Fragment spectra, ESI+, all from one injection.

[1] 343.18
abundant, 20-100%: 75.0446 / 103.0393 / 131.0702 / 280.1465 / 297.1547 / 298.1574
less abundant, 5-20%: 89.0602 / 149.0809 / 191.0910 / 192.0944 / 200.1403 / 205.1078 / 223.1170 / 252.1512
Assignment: Low-mass fragments fit 131.0702 C6H11O3+, 103.0393 C4H7O3+, 89.0602 C4H9O2+, 75.0446 C3H7O2+. Formula: undetermined. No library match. Observed at 2.3 min.

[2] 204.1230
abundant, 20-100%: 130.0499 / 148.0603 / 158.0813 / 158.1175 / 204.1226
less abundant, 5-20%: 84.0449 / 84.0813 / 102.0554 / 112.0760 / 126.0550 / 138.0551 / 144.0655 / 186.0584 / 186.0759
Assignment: Low-mass fragments fit 158.1175 C8H16NO2+, 158.0813 C7H12NO3+, 144.0655 C6H10NO3+, 130.0499 C5H8NO3+, 112.0760 C6H10NO+, 102.0554 C4H8NO2+, 84.0813 C5H10N+, 84.0449 C4H6NO+. Often a marker: 84.0449 (glutamate or glutamine fragment); isomers are possible. Formula: undetermined. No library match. Observed at 0.9 min.

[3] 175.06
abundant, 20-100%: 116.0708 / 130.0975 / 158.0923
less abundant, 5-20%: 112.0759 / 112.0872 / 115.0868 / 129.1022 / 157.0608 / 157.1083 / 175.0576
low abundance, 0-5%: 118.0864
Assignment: Low-mass fragments fit 112.0759 C6H10NO+. Formula: undetermined. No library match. Observed at 0.5 min.

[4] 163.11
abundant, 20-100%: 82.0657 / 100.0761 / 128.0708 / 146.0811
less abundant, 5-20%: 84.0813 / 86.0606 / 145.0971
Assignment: Low-mass fragments fit 100.0761 C5H10NO+, 86.0606 C4H8NO+, 84.0813 C5H10N+. Formula: undetermined. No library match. Observed at 0.6 min.

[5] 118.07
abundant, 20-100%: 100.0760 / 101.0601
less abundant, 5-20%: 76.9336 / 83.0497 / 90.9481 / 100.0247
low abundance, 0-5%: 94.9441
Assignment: Formula: undetermined. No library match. Observed at 1.8 min.

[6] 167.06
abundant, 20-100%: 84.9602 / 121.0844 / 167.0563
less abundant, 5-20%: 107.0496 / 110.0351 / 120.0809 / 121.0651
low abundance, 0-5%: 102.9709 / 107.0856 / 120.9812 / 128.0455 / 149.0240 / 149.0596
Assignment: Low-mass fragments fit 107.0496 C7H7O+. Formula: undetermined. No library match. Observed at 1.5 min.

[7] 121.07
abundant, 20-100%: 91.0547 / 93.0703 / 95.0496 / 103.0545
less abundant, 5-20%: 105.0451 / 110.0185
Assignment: Formula: undetermined. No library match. Observed at 0.8 min.

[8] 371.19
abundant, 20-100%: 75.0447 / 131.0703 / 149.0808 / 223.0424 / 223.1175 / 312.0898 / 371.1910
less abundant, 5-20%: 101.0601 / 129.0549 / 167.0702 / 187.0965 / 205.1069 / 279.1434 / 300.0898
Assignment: Low-mass fragments fit 131.0703 C6H11O3+, 129.0549 C6H9O3+, 101.0601 C5H9O2+, 75.0447 C3H7O2+. Formula: undetermined. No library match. Observed at 1.1 min.

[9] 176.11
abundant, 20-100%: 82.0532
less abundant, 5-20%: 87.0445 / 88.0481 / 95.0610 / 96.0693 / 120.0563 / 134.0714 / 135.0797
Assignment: Formula: undetermined. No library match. Observed at 0.1 min.

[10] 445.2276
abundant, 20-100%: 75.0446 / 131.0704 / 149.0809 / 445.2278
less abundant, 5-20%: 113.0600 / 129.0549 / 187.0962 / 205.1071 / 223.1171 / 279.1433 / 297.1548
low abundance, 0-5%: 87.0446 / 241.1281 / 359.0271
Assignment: Low-mass fragments fit 131.0704 C6H11O3+, 129.0549 C6H9O3+, 113.0600 C6H9O2+, 87.0446 C4H7O2+, 75.0446 C3H7O2+. Formula: undetermined. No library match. Observed at 1.2 min.

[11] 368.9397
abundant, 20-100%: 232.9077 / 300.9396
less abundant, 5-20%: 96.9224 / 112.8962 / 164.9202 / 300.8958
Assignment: Reads as inorganic or metal-containing ion. Estimated probability 0.65. Observed at 0.5 min.

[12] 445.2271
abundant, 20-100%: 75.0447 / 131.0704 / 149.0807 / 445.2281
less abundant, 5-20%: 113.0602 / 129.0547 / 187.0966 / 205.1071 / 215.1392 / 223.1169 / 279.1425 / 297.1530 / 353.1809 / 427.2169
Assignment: Low-mass fragments fit 131.0704 C6H11O3+, 129.0547 C6H9O3+, 113.0602 C6H9O2+, 75.0447 C3H7O2+. Formula: undetermined. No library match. Observed at 1.6 min.

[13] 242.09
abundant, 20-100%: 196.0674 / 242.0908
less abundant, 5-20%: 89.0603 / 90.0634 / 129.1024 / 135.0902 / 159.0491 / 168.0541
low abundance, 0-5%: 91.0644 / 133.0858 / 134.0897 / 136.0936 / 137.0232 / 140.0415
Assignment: Low-mass fragments fit 129.1024 C6H13N2O+, 89.0603 C4H9O2+. Often a marker: 89.0603 (polyethylene glycol unit); isomers are possible. Formula: undetermined. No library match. Observed at 1.9 min.

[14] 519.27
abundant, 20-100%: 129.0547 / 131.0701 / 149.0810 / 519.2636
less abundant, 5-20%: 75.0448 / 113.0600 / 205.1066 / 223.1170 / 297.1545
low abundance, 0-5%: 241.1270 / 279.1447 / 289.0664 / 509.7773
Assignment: Low-mass fragments fit 129.0547 C6H9O3+, 113.0600 C6H9O2+, 75.0448 C3H7O2+. Formula: undetermined. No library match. Observed at 1.7 min.

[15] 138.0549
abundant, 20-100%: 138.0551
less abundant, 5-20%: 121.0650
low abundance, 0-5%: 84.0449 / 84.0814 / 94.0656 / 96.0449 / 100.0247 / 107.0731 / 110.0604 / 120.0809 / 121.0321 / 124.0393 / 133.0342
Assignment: Low-mass fragments fit 124.0393 C6H6NO2+, 110.0604 C6H8NO+, 96.0449 C5H6NO+, 94.0656 C6H8N+, 84.0449 C4H6NO+. Formula: undetermined. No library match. Observed at 0.6 min.

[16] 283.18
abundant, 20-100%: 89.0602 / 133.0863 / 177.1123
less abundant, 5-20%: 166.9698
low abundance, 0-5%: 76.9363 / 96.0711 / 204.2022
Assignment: Low-mass fragments fit 89.0602 C4H9O2+. Often a marker: 89.0602 (polyethylene glycol unit); isomers are possible. Formula: undetermined. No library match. Observed at 0.0 min.

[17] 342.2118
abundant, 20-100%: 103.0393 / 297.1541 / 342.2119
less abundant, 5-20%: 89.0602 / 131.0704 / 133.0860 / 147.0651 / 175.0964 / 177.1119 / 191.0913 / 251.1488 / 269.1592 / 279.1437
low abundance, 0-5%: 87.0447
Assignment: Low-mass fragments fit 131.0704 C6H11O3+, 103.0393 C4H7O3+, 89.0602 C4H9O2+. Formula: undetermined. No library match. Observed at 2.2 min.

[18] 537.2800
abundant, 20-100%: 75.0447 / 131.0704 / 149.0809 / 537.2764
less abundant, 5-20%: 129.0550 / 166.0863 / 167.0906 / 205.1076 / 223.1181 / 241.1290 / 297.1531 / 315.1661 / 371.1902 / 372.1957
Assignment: Low-mass fragments fit 131.0704 C6H11O3+, 129.0550 C6H9O3+, 75.0447 C3H7O2+. Formula: undetermined. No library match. Observed at 1.0 min.

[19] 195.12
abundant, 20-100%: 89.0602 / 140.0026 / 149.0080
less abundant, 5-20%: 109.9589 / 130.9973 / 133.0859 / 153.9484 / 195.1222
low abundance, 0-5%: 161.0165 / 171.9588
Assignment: Formula: undetermined. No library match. Observed at 0.5 min.

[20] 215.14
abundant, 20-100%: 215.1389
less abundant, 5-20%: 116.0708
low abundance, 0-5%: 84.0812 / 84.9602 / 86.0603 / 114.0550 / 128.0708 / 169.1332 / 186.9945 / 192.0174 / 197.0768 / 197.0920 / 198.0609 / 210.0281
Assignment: Low-mass fragments fit 128.0708 C6H10NO2+, 116.0708 C5H10NO2+, 114.0550 C5H8NO2+, 86.0603 C4H8NO+, 84.0812 C5H10N+. Often a marker: 84.0812 (lysine or pipecolate immonium); isomers are possible. Formula: undetermined. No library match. Observed at 0.7 min.

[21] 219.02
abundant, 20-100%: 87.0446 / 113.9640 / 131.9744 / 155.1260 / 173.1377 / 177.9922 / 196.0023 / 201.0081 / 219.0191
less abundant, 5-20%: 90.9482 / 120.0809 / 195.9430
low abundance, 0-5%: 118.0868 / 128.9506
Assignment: Formula: undetermined. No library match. Observed at 2.1 min.

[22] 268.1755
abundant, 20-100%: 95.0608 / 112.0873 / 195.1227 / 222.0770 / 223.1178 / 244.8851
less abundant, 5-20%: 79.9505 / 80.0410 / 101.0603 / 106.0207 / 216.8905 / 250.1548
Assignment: Low-mass fragments fit 95.0608 C5H7N2+. Formula: undetermined. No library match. Observed at 2.2 min.

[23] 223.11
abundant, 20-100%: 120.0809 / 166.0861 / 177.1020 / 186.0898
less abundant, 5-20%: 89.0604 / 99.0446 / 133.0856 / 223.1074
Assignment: Low-mass fragments fit 99.0446 C5H7O2+, 89.0604 C4H9O2+. Formula: undetermined. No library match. Observed at 1.8 min.

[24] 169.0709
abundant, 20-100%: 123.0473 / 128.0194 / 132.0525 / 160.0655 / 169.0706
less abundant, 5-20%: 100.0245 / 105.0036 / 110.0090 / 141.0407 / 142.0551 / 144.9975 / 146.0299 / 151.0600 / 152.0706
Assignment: Formula: undetermined. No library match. Observed at 0.7 min.

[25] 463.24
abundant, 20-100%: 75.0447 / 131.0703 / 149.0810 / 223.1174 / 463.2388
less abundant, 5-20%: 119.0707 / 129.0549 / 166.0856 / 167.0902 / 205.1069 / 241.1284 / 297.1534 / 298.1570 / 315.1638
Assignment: Low-mass fragments fit 131.0703 C6H11O3+, 129.0549 C6H9O3+, 119.0707 C5H11O3+, 75.0447 C3H7O2+. Formula: undetermined. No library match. Observed at 0.9 min.

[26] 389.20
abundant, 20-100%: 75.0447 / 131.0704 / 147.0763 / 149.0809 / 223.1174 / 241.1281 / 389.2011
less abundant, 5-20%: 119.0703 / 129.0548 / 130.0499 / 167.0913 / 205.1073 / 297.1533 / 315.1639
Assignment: Low-mass fragments fit 147.0763 C5H11N2O3+, 131.0704 C6H11O3+, 130.0499 C5H8NO3+, 129.0548 C6H9O3+, 119.0703 C5H11O3+, 75.0447 C3H7O2+. Formula: undetermined. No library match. Observed at 0.8 min.

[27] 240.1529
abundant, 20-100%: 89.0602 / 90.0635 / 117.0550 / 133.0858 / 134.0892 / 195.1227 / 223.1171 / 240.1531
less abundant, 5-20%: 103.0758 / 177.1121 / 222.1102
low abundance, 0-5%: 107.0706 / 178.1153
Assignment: Likely pentaethylene glycol, OCCOCCOCCOCCOCCO (C10H22O6, [M+H]+). Likely class: Organooxygen compounds. The selected precursor is its M+1 isotope peak. Estimated probability 0.81. Observed at 2.3 min.

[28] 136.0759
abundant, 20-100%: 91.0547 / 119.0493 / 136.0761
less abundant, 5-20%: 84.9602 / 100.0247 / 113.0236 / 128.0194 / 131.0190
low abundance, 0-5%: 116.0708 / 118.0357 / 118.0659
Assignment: Low-mass fragments fit 91.0547 C7H7+. Often a marker: 91.0547 (benzyl or tropylium); isomers are possible. Formula: undetermined. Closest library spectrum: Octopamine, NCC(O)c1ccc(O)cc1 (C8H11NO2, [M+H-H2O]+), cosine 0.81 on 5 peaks; too weak to name it. Observed at 0.6 min.

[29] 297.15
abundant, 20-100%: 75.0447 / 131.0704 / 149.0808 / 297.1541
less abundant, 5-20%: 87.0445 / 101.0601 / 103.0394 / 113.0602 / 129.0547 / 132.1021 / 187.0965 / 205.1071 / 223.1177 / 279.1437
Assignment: The ion at 149.0808 would be the monomer if this is a proton-bound dimer. Low-mass fragments fit 132.1021 C6H14NO2+, 131.0704 C6H11O3+, 129.0547 C6H9O3+, 113.0602 C6H9O2+, 103.0394 C4H7O3+, 101.0601 C5H9O2+, 87.0445 C4H7O2+, 75.0447 C3H7O2+. Formula: undetermined. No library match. Observed at 0.8 min.

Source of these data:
Organism: Homo sapiens
Instrument: Q Exactive
Study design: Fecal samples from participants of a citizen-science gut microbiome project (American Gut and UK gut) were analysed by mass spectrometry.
Material: feces
Method: Q Exactive
Data set: AMG SeedGrant
Repository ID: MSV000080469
